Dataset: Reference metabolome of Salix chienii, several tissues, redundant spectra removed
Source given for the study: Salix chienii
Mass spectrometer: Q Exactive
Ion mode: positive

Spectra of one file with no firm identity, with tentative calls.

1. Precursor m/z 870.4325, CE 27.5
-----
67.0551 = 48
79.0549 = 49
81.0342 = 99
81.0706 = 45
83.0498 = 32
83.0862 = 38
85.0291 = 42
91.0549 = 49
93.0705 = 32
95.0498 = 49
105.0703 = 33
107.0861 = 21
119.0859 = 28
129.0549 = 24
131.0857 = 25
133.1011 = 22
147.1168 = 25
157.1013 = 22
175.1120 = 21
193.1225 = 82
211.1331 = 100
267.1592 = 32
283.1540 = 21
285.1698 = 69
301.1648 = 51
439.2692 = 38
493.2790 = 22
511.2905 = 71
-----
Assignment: Best ion formula, uncertain: C39H68NO20+.
Assigned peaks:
67.0551 = C5H7+
79.0549 = C6H7+
81.0342 = C5H5O+
81.0706 = C6H9+
83.0498 = C5H7O+
83.0862 = C6H11+
85.0291 = C4H5O2+
91.0549 = C7H7+
93.0705 = C7H9+
95.0498 = C6H7O+
105.0703 = C8H9+
107.0861 = C8H11+
119.0859 = C9H11+
129.0549 = C6H9O3+
131.0857 = C10H11+
133.1011 = C10H13+
147.1168 = C11H15+
157.1013 = C12H13+
175.1120 = C12H15O+
193.1225 = C12H17O2+
211.1331 = C12H19O3+
267.1592 = C15H23O4+
283.1540 = C15H23O5+
285.1698 = C15H25O5+
301.1648 = C15H25O6+
439.2692 = C24H39O7+
493.2790 = C27H41O8+
511.2905 = C27H43O9+

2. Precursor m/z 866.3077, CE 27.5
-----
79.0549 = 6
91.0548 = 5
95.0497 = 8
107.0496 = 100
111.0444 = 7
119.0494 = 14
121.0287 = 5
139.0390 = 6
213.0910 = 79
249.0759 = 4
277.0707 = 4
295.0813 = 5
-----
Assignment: Low-mass fragments fit 111.0444 C6H7O2+, 107.0496 C7H7O+, 95.0497 C6H7O+, 79.0549 C6H7+.

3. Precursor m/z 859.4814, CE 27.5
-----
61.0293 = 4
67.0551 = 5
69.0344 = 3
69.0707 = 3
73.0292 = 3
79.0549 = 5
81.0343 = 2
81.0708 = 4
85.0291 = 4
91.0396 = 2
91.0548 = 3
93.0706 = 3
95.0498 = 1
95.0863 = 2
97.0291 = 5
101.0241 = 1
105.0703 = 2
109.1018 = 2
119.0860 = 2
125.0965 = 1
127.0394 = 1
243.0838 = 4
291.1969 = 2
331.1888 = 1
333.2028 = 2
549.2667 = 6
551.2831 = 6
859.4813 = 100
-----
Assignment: Low-mass fragments fit 127.0394 C6H7O3+, 125.0965 C8H13O+, 119.0860 C9H11+, 109.1018 C8H13+, 105.0703 C8H9+, 101.0241 C4H5O3+, 97.0291 C5H5O2+, 95.0863 C7H11+, 95.0498 C6H7O+, 93.0706 C7H9+, 91.0548 C7H7+, 91.0396 C3H7O3+, 85.0291 C4H5O2+, 81.0708 C6H9+, 81.0343 C5H5O+, 79.0549 C6H7+, 73.0292 C3H5O2+, 69.0707 C5H9+, 67.0551 C5H7+, 61.0293 C2H5O2+.

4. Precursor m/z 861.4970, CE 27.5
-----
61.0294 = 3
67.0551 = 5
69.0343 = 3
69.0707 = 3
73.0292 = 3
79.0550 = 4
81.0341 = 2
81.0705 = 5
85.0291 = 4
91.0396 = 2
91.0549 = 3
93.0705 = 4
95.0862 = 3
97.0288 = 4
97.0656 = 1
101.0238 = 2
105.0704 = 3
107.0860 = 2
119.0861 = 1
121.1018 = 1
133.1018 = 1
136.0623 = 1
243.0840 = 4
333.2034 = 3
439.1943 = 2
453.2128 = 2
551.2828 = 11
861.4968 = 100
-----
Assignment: Low-mass fragments fit 133.1018 C10H13+, 121.1018 C9H13+, 119.0861 C9H11+, 107.0860 C8H11+, 105.0704 C8H9+, 101.0238 C4H5O3+, 97.0656 C6H9O+, 97.0288 C5H5O2+, 95.0862 C7H11+, 93.0705 C7H9+, 91.0549 C7H7+, 91.0396 C3H7O3+, 85.0291 C4H5O2+, 81.0705 C6H9+, 81.0341 C5H5O+, 79.0550 C6H7+, 73.0292 C3H5O2+, 69.0707 C5H9+, 69.0343 C4H5O+, 67.0551 C5H7+.

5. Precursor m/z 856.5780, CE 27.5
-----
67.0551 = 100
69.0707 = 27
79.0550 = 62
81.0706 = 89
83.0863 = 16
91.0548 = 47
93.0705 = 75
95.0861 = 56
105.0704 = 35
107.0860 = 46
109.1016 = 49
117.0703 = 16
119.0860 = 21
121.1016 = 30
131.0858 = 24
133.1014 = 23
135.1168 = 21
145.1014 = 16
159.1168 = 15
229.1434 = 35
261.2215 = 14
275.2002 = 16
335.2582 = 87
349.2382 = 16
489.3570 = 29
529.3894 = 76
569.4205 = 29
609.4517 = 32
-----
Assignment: Low-mass fragments fit 159.1168 C12H15+, 145.1014 C11H13+, 135.1168 C10H15+, 133.1014 C10H13+, 131.0858 C10H11+, 121.1016 C9H13+, 119.0860 C9H11+, 117.0703 C9H9+, 109.1016 C8H13+, 107.0860 C8H11+, 105.0704 C8H9+, 95.0861 C7H11+, 93.0705 C7H9+, 91.0548 C7H7+, 83.0863 C6H11+, 81.0706 C6H9+, 79.0550 C6H7+, 69.0707 C5H9+, 67.0551 C5H7+.

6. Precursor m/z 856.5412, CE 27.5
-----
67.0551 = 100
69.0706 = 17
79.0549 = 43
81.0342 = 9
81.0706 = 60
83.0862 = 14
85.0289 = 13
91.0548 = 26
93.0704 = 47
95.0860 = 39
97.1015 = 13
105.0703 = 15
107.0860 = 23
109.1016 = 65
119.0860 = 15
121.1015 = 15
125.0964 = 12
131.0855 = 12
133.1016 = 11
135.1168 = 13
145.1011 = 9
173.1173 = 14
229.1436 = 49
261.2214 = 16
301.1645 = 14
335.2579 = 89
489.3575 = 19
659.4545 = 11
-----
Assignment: Low-mass fragments fit 145.1011 C11H13+, 135.1168 C10H15+, 133.1016 C10H13+, 131.0855 C10H11+, 125.0964 C8H13O+, 121.1015 C9H13+, 119.0860 C9H11+, 109.1016 C8H13+, 107.0860 C8H11+, 105.0703 C8H9+, 97.1015 C7H13+, 95.0860 C7H11+, 93.0704 C7H9+, 91.0548 C7H7+, 85.0289 C4H5O2+, 83.0862 C6H11+, 81.0706 C6H9+, 81.0342 C5H5O+, 79.0549 C6H7+, 69.0706 C5H9+, 67.0551 C5H7+. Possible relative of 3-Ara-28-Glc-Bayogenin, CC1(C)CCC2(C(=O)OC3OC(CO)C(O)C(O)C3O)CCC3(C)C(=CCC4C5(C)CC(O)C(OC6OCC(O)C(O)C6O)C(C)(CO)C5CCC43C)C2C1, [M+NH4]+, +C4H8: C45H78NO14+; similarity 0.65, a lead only.

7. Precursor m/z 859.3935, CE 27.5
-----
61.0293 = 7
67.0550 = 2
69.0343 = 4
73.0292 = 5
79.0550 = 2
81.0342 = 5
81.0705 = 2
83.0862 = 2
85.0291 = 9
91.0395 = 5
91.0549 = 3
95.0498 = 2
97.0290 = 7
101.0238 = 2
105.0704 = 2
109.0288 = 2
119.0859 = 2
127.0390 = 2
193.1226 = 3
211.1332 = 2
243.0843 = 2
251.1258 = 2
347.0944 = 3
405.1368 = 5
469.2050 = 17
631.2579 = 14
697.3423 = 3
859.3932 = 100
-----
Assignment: Mass differences fit C6H10O5 to 697.3423. Low-mass fragments fit 127.0390 C6H7O3+, 119.0859 C9H11+, 109.0288 C6H5O2+, 105.0704 C8H9+, 101.0238 C4H5O3+, 97.0290 C5H5O2+, 95.0498 C6H7O+, 91.0549 C7H7+, 91.0395 C3H7O3+, 85.0291 C4H5O2+, 83.0862 C6H11+, 81.0705 C6H9+, 81.0342 C5H5O+, 79.0550 C6H7+, 73.0292 C3H5O2+, 69.0343 C4H5O+, 67.0550 C5H7+.

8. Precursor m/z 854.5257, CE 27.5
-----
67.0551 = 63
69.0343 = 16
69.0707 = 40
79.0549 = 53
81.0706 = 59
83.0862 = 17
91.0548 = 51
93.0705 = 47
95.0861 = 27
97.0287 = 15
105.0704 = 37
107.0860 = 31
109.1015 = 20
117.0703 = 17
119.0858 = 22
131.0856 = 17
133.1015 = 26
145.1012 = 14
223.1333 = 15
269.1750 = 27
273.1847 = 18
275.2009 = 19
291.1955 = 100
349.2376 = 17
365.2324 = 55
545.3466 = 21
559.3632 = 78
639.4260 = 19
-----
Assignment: Low-mass fragments fit 145.1012 C11H13+, 133.1015 C10H13+, 131.0856 C10H11+, 119.0858 C9H11+, 117.0703 C9H9+, 109.1015 C8H13+, 107.0860 C8H11+, 105.0704 C8H9+, 97.0287 C5H5O2+, 95.0861 C7H11+, 93.0705 C7H9+, 91.0548 C7H7+, 83.0862 C6H11+, 81.0706 C6H9+, 79.0549 C6H7+, 69.0707 C5H9+, 69.0343 C4H5O+, 67.0551 C5H7+.

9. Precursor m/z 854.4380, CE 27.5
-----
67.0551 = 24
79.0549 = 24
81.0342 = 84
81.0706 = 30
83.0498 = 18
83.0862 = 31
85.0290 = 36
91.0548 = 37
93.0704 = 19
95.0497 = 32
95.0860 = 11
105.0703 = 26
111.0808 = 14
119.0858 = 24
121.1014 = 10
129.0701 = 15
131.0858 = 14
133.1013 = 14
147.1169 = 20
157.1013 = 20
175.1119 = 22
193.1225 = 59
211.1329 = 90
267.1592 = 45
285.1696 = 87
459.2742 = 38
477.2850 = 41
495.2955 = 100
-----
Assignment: Best ion formula, uncertain: C39H68NO19+. (p = 0.63).
Assigned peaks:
67.0551 = C5H7+
79.0549 = C6H7+
81.0342 = C5H5O+
81.0706 = C6H9+
83.0498 = C5H7O+
83.0862 = C6H11+
85.0290 = C4H5O2+
91.0548 = C7H7+
93.0704 = C7H9+
95.0497 = C6H7O+
95.0860 = C7H11+
105.0703 = C8H9+
111.0808 = C7H11O+
119.0858 = C9H11+
121.1014 = C9H13+
129.0701 = C10H9+
131.0858 = C10H11+
133.1013 = C10H13+
147.1169 = C11H15+
157.1013 = C12H13+
175.1119 = C12H15O+
193.1225 = C12H17O2+
211.1329 = C12H19O3+
267.1592 = C15H23O4+
285.1696 = C15H25O5+
459.2742 = C27H39O6+
477.2850 = C27H41O7+
495.2955 = C27H43O8+

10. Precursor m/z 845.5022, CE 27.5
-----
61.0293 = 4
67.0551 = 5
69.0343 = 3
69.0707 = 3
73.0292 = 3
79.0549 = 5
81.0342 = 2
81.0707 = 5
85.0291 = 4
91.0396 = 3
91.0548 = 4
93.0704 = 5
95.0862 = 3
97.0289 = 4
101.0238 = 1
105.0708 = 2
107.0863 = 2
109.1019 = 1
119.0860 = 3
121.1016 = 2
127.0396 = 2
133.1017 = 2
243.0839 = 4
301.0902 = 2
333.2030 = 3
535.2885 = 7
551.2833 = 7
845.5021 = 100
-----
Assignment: Low-mass fragments fit 133.1017 C10H13+, 127.0396 C6H7O3+, 121.1016 C9H13+, 119.0860 C9H11+, 109.1019 C8H13+, 107.0863 C8H11+, 105.0708 C8H9+, 101.0238 C4H5O3+, 97.0289 C5H5O2+, 95.0862 C7H11+, 93.0704 C7H9+, 91.0548 C7H7+, 91.0396 C3H7O3+, 85.0291 C4H5O2+, 81.0707 C6H9+, 81.0342 C5H5O+, 79.0549 C6H7+, 73.0292 C3H5O2+, 69.0707 C5H9+, 69.0343 C4H5O+, 67.0551 C5H7+.

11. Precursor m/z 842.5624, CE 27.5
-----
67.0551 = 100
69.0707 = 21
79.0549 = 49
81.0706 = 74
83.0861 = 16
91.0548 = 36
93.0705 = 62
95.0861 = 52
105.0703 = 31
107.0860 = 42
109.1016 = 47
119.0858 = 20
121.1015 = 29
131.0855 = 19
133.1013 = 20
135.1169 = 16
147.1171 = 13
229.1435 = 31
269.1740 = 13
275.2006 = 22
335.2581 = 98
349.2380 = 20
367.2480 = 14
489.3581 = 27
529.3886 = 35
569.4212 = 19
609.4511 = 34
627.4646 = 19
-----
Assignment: Low-mass fragments fit 147.1171 C11H15+, 135.1169 C10H15+, 133.1013 C10H13+, 131.0855 C10H11+, 121.1015 C9H13+, 119.0858 C9H11+, 109.1016 C8H13+, 107.0860 C8H11+, 105.0703 C8H9+, 95.0861 C7H11+, 93.0705 C7H9+, 91.0548 C7H7+, 83.0861 C6H11+, 81.0706 C6H9+, 79.0549 C6H7+, 69.0707 C5H9+, 67.0551 C5H7+.

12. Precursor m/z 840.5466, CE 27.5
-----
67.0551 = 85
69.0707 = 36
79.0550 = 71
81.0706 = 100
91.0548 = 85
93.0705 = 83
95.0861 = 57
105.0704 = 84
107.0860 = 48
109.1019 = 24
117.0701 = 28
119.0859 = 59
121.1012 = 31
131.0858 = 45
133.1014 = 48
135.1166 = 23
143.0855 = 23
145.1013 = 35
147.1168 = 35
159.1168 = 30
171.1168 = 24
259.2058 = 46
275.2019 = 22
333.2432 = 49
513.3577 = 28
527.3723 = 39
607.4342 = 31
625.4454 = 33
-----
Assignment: Low-mass fragments fit 171.1168 C13H15+, 159.1168 C12H15+, 147.1168 C11H15+, 145.1013 C11H13+, 143.0855 C11H11+, 135.1166 C10H15+, 133.1014 C10H13+, 131.0858 C10H11+, 121.1012 C9H13+, 119.0859 C9H11+, 117.0701 C9H9+, 109.1019 C8H13+, 107.0860 C8H11+, 105.0704 C8H9+, 95.0861 C7H11+, 93.0705 C7H9+, 91.0548 C7H7+, 81.0706 C6H9+, 79.0550 C6H7+, 69.0707 C5H9+, 67.0551 C5H7+. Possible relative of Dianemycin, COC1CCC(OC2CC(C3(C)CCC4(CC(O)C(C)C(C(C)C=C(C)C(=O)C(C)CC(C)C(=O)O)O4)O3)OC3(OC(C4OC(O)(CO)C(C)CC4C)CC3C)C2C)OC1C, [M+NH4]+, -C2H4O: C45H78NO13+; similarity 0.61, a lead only.

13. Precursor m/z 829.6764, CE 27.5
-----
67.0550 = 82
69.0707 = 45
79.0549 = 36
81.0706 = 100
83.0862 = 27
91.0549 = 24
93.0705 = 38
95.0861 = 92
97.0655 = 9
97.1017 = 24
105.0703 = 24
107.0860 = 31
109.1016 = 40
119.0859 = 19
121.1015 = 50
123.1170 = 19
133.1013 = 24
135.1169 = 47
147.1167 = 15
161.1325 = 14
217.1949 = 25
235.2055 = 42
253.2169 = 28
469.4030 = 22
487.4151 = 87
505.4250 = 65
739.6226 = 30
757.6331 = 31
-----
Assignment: Low-mass fragments fit 161.1325 C12H17+, 147.1167 C11H15+, 135.1169 C10H15+, 133.1013 C10H13+, 123.1170 C9H15+, 121.1015 C9H13+, 119.0859 C9H11+, 109.1016 C8H13+, 107.0860 C8H11+, 105.0703 C8H9+, 97.1017 C7H13+, 97.0655 C6H9O+, 95.0861 C7H11+, 93.0705 C7H9+, 91.0549 C7H7+, 83.0862 C6H11+, 81.0706 C6H9+, 79.0549 C6H7+, 69.0707 C5H9+, 67.0550 C5H7+.

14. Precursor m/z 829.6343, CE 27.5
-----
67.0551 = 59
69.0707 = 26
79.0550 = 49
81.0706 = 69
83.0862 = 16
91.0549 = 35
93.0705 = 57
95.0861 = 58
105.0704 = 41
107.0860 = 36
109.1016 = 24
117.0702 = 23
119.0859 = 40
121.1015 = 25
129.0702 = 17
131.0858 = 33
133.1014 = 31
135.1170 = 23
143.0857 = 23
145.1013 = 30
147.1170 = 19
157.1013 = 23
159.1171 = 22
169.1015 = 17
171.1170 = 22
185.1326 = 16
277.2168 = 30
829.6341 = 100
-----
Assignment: Low-mass fragments fit 171.1170 C13H15+, 169.1015 C13H13+, 159.1171 C12H15+, 157.1013 C12H13+, 147.1170 C11H15+, 145.1013 C11H13+, 143.0857 C11H11+, 135.1170 C10H15+, 133.1014 C10H13+, 131.0858 C10H11+, 129.0702 C10H9+, 121.1015 C9H13+, 119.0859 C9H11+, 117.0702 C9H9+, 109.1016 C8H13+, 107.0860 C8H11+, 105.0704 C8H9+, 95.0861 C7H11+, 93.0705 C7H9+, 91.0549 C7H7+, 83.0862 C6H11+, 81.0706 C6H9+, 79.0550 C6H7+, 69.0707 C5H9+, 67.0551 C5H7+.

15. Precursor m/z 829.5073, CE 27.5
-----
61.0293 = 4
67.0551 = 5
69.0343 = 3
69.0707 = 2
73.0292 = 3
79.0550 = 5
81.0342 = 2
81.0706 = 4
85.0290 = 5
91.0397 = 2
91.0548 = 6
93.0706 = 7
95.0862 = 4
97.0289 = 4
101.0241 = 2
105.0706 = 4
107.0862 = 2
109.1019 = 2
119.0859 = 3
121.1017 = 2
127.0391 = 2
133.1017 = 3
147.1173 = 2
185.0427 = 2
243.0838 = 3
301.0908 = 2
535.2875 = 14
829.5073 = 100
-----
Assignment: Low-mass fragments fit 147.1173 C11H15+, 133.1017 C10H13+, 127.0391 C6H7O3+, 121.1017 C9H13+, 119.0859 C9H11+, 109.1019 C8H13+, 107.0862 C8H11+, 105.0706 C8H9+, 101.0241 C4H5O3+, 97.0289 C5H5O2+, 95.0862 C7H11+, 93.0706 C7H9+, 91.0548 C7H7+, 91.0397 C3H7O3+, 85.0290 C4H5O2+, 81.0706 C6H9+, 81.0342 C5H5O+, 79.0550 C6H7+, 73.0292 C3H5O2+, 69.0707 C5H9+, 69.0343 C4H5O+, 67.0551 C5H7+, 61.0293 C2H5O2+.

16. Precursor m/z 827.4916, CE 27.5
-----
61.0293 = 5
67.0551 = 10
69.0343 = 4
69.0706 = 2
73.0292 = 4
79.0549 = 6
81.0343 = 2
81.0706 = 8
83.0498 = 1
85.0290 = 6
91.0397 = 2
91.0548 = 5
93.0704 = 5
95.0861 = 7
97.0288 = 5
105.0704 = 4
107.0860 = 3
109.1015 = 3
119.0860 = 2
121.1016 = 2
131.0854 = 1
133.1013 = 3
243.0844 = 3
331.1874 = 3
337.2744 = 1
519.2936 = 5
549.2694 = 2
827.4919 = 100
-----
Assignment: Likely formula C45H72O12 ([M+Na]+, ion C45H72NaO12+). (p = 0.77).
Assigned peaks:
61.0293 = C2H5O2+
67.0551 = C5H7+
69.0343 = C4H5O+
69.0706 = C5H9+
73.0292 = C3H5O2+
79.0549 = C6H7+
81.0343 = C5H5O+
81.0706 = C6H9+
83.0498 = C5H7O+
85.0290 = C4H5O2+
91.0397 = C3H7O3+
91.0548 = C7H7+
93.0704 = C7H9+
95.0861 = C7H11+
97.0288 = C5H5O2+
105.0704 = C8H9+
107.0860 = C8H11+
109.1015 = C8H13+
119.0860 = C9H11+
121.1016 = C9H13+
131.0854 = C10H11+
133.1013 = C10H13+
243.0844 = C9H16NaO6+
331.1874 = C18H28NaO4+
337.2744 = C21H37O3+
519.2936 = C27H44NaO8+
827.4919 = C45H72NaO12+ (precursor)

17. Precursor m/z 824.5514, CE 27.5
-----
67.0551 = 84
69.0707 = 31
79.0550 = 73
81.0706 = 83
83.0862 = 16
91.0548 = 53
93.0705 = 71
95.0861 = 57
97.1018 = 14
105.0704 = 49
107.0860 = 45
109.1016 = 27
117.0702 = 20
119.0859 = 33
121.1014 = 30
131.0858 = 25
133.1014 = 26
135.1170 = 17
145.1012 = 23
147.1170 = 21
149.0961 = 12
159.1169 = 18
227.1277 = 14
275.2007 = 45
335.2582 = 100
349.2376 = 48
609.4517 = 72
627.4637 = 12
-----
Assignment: Low-mass fragments fit 159.1169 C12H15+, 147.1170 C11H15+, 145.1012 C11H13+, 135.1170 C10H15+, 133.1014 C10H13+, 131.0858 C10H11+, 121.1014 C9H13+, 119.0859 C9H11+, 117.0702 C9H9+, 109.1016 C8H13+, 107.0860 C8H11+, 105.0704 C8H9+, 97.1018 C7H13+, 95.0861 C7H11+, 93.0705 C7H9+, 91.0548 C7H7+, 83.0862 C6H11+, 81.0706 C6H9+, 79.0550 C6H7+, 69.0707 C5H9+, 67.0551 C5H7+.

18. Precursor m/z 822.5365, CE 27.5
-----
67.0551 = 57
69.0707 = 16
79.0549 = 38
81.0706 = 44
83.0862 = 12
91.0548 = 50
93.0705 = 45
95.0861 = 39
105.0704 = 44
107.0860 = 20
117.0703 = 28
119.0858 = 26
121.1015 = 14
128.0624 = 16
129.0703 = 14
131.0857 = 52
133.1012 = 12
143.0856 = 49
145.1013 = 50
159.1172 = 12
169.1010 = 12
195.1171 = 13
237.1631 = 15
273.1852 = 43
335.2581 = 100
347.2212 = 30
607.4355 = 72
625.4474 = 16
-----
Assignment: Low-mass fragments fit 169.1010 C13H13+, 159.1172 C12H15+, 145.1013 C11H13+, 143.0856 C11H11+, 133.1012 C10H13+, 131.0857 C10H11+, 129.0703 C10H9+, 121.1015 C9H13+, 119.0858 C9H11+, 117.0703 C9H9+, 107.0860 C8H11+, 105.0704 C8H9+, 95.0861 C7H11+, 93.0705 C7H9+, 91.0548 C7H7+, 83.0862 C6H11+, 81.0706 C6H9+, 79.0549 C6H7+, 69.0707 C5H9+, 67.0551 C5H7+.

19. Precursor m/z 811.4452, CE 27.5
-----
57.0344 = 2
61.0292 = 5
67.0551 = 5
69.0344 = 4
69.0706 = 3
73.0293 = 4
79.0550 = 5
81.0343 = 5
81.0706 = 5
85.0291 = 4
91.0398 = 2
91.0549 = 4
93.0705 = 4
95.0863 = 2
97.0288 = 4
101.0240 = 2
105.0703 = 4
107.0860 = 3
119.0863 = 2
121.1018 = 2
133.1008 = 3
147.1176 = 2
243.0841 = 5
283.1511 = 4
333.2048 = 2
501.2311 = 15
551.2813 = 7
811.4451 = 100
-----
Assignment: Best ion formula, uncertain: C40H68NaO15+. (p = 0.56).
Assigned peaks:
57.0344 = C3H5O+
61.0292 = C2H5O2+
67.0551 = C5H7+
69.0344 = C4H5O+
69.0706 = C5H9+
73.0293 = C3H5O2+
79.0550 = C6H7+
81.0343 = C5H5O+
81.0706 = C6H9+
85.0291 = C4H5O2+
91.0398 = C3H7O3+
91.0549 = C7H7+
93.0705 = C7H9+
95.0863 = C7H11+
97.0288 = C5H5O2+
101.0240 = C4H5O3+
105.0703 = C8H9+
107.0860 = C8H11+
119.0863 = C9H11+
121.1018 = C9H13+
133.1008 = C10H13+
147.1176 = C11H15+
243.0841 = C9H16NaO6+
283.1511 = C13H24NaO5+
333.2048 = C18H30NaO4+
501.2311 = C22H38NaO11+
551.2813 = C27H44NaO10+
811.4451 = C40H68NaO15+ (precursor)
